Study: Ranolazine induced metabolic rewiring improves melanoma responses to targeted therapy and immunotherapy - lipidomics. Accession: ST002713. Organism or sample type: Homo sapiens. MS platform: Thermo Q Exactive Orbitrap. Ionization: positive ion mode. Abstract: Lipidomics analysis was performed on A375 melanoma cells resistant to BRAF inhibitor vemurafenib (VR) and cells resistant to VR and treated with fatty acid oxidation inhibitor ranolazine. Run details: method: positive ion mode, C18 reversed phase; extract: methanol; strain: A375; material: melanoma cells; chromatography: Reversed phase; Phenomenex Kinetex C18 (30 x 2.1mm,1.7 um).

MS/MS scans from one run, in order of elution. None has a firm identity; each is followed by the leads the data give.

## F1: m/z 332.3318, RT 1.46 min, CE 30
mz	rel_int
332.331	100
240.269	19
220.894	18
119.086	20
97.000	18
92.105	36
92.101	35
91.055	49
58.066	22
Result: Tentatively Benzyl-dimethyl-tetradecylammonium, CCCCCCCCCCCCCC[N+](C)(C)Cc1ccccc1 or a related isomer (C23H42N, [M]+). Class: Benzene and substituted derivatives. Estimated probability 0.62.
Fragment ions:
  m/z 332.331 C23H42N+ (precursor)
  m/z 240.269 C16H34N+
  m/z 119.086 C9H11+
  m/z 91.055 C7H7+
  m/z 58.066 C3H8N+
Ranked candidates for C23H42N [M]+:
  Benzyl-dimethyl-tetradecylammonium, CCCCCCCCCCCCCC[N+](C)(C)Cc1ccccc1 0.62
  not listed 0.38

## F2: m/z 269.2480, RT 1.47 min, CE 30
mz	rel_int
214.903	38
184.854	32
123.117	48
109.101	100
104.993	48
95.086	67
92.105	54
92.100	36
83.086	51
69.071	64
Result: Ion formula C17H33O2+; adduct and structure open. This scan alone may not settle the call. Estimated probability 0.95. The spectrum may be mixed.
Fragment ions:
  m/z 123.117 C9H15+
  m/z 109.101 C8H13+
  m/z 95.086 C7H11+
  m/z 83.086 C6H11+
  m/z 69.071 C5H9+
Ranked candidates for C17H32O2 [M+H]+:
  8Z-Pentadecenyl acetate, CCCCCCC=CCCCCCCCOC(C)=O 0.05
  10Z-Pentadecenyl acetate, CCCCC=CCCCCCCCCCOC(C)=O 0.05
  12Z-Pentadecenyl acetate, CCC=CCCCCCCCCCCCOC(C)=O 0.04
  9Z-Pentadecenyl acetate, CCCCCC=CCCCCCCCCOC(C)=O 0.04
  not listed 0.82

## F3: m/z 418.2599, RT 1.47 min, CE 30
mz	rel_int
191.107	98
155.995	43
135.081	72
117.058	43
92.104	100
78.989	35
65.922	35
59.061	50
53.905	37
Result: Ion formula C24H36NO5+; adduct and structure open. This scan alone may not settle the call. Some main peaks are unassigned, so the spectrum may be mixed. The spectrum may be mixed.

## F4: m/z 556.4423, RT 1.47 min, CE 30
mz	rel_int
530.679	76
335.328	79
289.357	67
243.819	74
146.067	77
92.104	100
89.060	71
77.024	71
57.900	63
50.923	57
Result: Best ion formula, uncertain: C28H62NO9+. Some main peaks are unassigned, so the spectrum may be mixed.

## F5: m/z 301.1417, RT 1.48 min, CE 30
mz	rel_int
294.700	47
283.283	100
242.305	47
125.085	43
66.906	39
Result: Ion formula C16H22NaO4+; adduct and structure open. This ion alone may not settle the call. Some main peaks are unassigned, so the spectrum may be mixed.

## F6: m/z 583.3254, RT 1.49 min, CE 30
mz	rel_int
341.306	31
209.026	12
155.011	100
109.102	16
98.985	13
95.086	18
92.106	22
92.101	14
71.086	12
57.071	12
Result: Probably LPI 18:0, C27H53O12P, as [M+H-H2O]+. Estimated probability 0.78.
Fragment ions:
  m/z 341.306 C21H41O3+
  m/z 155.011 C3H8O5P+
  m/z 109.102 C8H13+
  m/z 98.985 H4O4P+
  m/z 95.086 C7H11+
  m/z 71.086 C5H11+
  m/z 57.071 C4H9+

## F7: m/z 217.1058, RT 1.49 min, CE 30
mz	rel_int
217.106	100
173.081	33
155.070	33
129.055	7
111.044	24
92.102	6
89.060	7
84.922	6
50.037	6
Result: Fragments with one fitting formula: 129.055 C6H9O3+, 111.044 C6H7O2+, 89.060 C4H9O2+. No formula scored well. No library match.

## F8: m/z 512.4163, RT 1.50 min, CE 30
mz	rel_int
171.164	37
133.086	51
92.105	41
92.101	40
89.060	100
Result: Tentatively CCCCCCOCCOCCOCCOCCOCCOCCOCCOCCCCCC or a related isomer (C26H54O8, [M+NH4]+). Estimated probability 0.51.
Fragment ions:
  m/z 133.086 C6H13O3+
  m/z 89.060 C4H9O2+
Ranked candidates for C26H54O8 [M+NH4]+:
  Dodecylheptaglycol, CCCCCCCCCCCCOCCOCCOCCOCCOCCOCCOCCO 0.30
  CCCCCCOCCOCCOCCOCCOCCOCCOCCOCCCCCC 0.10
  CCCCCCCOCCOCCOCCOCCOCCOCCOCCOCCCCC 0.08
  not listed 0.52

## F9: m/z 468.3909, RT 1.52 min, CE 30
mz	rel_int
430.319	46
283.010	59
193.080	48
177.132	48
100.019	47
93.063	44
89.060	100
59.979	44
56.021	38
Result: Ion formula C24H54NO7+; adduct and structure open. This scan alone may not settle the call. Some main peaks are unassigned, so the spectrum may be mixed.

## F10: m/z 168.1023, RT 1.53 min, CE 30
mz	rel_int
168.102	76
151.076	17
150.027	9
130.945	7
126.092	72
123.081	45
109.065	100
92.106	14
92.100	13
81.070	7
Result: C9H14NO2+; most likely C9H13NO2 as [M+H]+. No structure assigned. Estimated probability 0.75.
Fragment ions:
  m/z 168.102 C9H14NO2+ (precursor)
  m/z 151.076 C9H11O2+
  m/z 126.092 C7H12NO+
  m/z 123.081 C8H11O+
  m/z 109.065 C7H9O+
  m/z 81.070 C6H9+
Ranked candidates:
  Azaspirodecanedione, O=C1CC2(CCCC2)CC(=O)N1 as [M+H]+ 0.48
  p-Tolyl acetate, CC(=O)Oc1ccc(C)cc1 as [M+NH4]+ 0.12
  o-Tolyl acetate, CC(=O)Oc1ccccc1C as [M+NH4]+ 0.04
  not listed 0.36

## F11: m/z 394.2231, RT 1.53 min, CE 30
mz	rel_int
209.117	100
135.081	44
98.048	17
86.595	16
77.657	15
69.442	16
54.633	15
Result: Likely Bisphenol A bis(2,3-dihydroxypropyl) ether, CC(C)(c1ccc(OCC(O)CO)cc1)c1ccc(OCC(O)CO)cc1 (C21H28O6, [M+NH4]+).

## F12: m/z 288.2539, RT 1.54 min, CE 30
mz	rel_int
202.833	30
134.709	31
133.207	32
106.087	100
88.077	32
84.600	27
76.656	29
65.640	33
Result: [M+H]+ of C16H33NO3; probably Lauryl diethanolamide, CCCCCCCCCCCC(=O)N(CCO)CCO or a near isomer. Some main peaks are unassigned, so the spectrum may be mixed.

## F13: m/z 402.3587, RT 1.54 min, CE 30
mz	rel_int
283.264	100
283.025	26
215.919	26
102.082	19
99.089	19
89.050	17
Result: Best ion formula, uncertain: C23H48NO4+. This scan alone may not settle the call. The spectrum may be mixed.

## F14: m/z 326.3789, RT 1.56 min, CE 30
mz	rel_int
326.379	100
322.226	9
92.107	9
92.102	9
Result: Best ion formula, uncertain: C22H48N+.

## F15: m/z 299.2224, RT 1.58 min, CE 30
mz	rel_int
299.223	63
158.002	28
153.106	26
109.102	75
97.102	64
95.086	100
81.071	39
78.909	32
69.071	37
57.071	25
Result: Ion formula C17H31O4+; adduct and structure open. This scan alone may not settle the call. Estimated probability 0.97. The spectrum may be mixed.
Fragment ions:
  m/z 299.223 C17H31O4+ (precursor)
  m/z 109.102 C8H13+
  m/z 97.102 C7H13+
  m/z 95.086 C7H11+
  m/z 81.071 C6H9+
  m/z 69.071 C5H9+
  m/z 57.071 C4H9+

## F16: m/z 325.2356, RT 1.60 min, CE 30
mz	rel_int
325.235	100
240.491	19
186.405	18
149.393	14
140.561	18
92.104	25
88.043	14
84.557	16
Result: Ion formula C17H34NaO4+; adduct and structure open. This ion alone may not settle the call. Some main peaks are unassigned, so the spectrum may be mixed.

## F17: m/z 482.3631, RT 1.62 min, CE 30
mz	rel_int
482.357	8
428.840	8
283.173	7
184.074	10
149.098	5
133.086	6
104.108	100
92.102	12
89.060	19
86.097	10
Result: A weak lead: LPC O-16:0, C24H52NO6P, [M+H]+. Estimated probability 0.65.
Fragment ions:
  m/z 184.074 C5H15NO4P+
  m/z 104.108 C5H14NO+
  m/z 86.097 C5H12N+

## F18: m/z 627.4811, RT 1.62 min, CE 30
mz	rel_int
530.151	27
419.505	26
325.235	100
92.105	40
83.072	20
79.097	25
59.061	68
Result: Ion formula C34H68NaO8+; adduct and structure open. This ion alone may not settle the call. Some main peaks are unassigned, so the spectrum may be mixed.

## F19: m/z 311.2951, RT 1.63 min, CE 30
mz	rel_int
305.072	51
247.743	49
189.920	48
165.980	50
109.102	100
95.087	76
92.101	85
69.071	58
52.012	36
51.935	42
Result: Best ion formula, uncertain: C20H39O2+. Some main peaks are unassigned, so the spectrum may be mixed. The spectrum may be mixed.

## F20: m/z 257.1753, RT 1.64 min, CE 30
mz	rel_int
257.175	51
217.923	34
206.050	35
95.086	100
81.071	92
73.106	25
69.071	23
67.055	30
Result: Best ion formula, uncertain: C14H25O4+. Estimated probability 0.66.
Fragment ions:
  m/z 257.175 C14H25O4+ (precursor)
  m/z 95.086 C7H11+
  m/z 81.071 C6H9+
  m/z 69.071 C5H9+
  m/z 67.055 C5H7+

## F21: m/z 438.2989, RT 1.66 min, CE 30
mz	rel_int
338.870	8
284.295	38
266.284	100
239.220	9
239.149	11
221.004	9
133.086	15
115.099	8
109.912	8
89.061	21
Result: Ion formula C21H45NO6P+; adduct and structure open. This scan alone may not settle the call.

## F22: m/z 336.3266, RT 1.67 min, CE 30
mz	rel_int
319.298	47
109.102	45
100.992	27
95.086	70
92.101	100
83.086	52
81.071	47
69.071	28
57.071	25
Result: Best ion formula, uncertain: C22H42NO+. Estimated probability 0.71.
Fragment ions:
  m/z 109.102 C8H13+
  m/z 95.086 C7H11+
  m/z 83.086 C6H11+
  m/z 81.071 C6H9+
  m/z 69.071 C5H9+
  m/z 57.071 C4H9+

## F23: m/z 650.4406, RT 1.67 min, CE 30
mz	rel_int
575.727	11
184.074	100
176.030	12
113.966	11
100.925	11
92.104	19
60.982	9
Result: Probably PC 25:1;O, C33H64NO9P, as [M+H]+. Estimated probability 0.72.
Fragment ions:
  m/z 184.074 C5H15NO4P+

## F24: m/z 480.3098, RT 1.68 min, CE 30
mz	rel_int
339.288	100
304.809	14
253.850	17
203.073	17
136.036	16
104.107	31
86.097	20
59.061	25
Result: Ion formula C23H47NO7P+; adduct and structure open. This scan alone may not settle the call.

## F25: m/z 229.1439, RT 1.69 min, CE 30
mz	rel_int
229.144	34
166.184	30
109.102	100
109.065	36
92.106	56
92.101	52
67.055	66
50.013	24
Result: C12H21O4+; most likely C12H20O4 as [M+H]+. No structure assigned. This scan alone may not settle the call. Estimated probability 0.91.
Fragment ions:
  m/z 229.144 C12H21O4+ (precursor)
  m/z 109.102 C8H13+
  m/z 109.065 C7H9O+
  m/z 67.055 C5H7+

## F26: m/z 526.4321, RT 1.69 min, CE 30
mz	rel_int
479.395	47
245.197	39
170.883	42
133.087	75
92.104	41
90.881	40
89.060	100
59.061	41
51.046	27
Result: Best ion formula, uncertain: C27H60NO8+. The spectrum may be mixed.

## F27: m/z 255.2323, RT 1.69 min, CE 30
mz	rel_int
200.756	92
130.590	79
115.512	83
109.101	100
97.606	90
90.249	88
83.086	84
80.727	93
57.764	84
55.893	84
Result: Best ion formula, uncertain: C16H31O2+. Some main peaks are unassigned, so the spectrum may be mixed. The spectrum may be mixed.

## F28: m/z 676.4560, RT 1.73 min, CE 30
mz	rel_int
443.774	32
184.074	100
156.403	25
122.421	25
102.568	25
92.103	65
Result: Best ion formula, uncertain: C35H67NO9P+. Some main peaks are unassigned, so the spectrum may be mixed.

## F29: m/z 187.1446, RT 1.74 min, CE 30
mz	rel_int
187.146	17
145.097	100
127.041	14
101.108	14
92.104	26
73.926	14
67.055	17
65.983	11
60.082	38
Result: Best ion formula, uncertain: C9H19N2O2+. This scan alone may not settle the call. Estimated probability 0.81. The spectrum may be mixed.
Fragment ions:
  m/z 187.146 C9H19N2O2+ (precursor)
  m/z 145.097 C6H13N2O2+
  m/z 101.108 C5H13N2+
  m/z 67.055 C5H7+
  m/z 60.082 C3H10N+

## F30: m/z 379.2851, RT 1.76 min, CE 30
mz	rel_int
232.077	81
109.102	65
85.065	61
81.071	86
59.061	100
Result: Best ion formula, uncertain: C23H39O4+. This scan alone may not settle the call. Estimated probability 0.73.
Fragment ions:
  m/z 109.102 C8H13+
  m/z 85.065 C5H9O+
  m/z 81.071 C6H9+

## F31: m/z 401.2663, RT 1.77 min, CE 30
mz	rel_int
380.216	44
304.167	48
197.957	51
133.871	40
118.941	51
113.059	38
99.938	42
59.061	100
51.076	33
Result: Best ion formula, uncertain: C23H38NaO4+. This ion alone may not settle the call. Some main peaks are unassigned, so the spectrum may be mixed.

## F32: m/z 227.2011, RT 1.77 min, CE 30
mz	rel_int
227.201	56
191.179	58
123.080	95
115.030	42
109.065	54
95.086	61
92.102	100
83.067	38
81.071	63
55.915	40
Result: Ion formula C14H27O2+; adduct and structure open. This scan alone may not settle the call. The spectrum may be mixed.

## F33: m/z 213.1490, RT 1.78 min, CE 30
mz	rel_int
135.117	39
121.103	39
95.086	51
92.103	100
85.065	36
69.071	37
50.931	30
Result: Best ion formula, uncertain: C12H21O3+. This scan alone may not settle the call. Estimated probability 0.82. The spectrum may be mixed.
Fragment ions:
  m/z 135.117 C10H15+
  m/z 121.103 C9H13+
  m/z 95.086 C7H11+
  m/z 85.065 C5H9O+
  m/z 69.071 C5H9+

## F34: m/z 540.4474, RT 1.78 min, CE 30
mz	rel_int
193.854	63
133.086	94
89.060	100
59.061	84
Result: Best ion formula, uncertain: C28H62NO8+. Estimated probability 0.62.
Ranked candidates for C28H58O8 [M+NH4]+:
  CCCCCCCCCCCCCCOCCOCCOCCOCCOCCOCCOCCO 0.41
  not listed 0.59
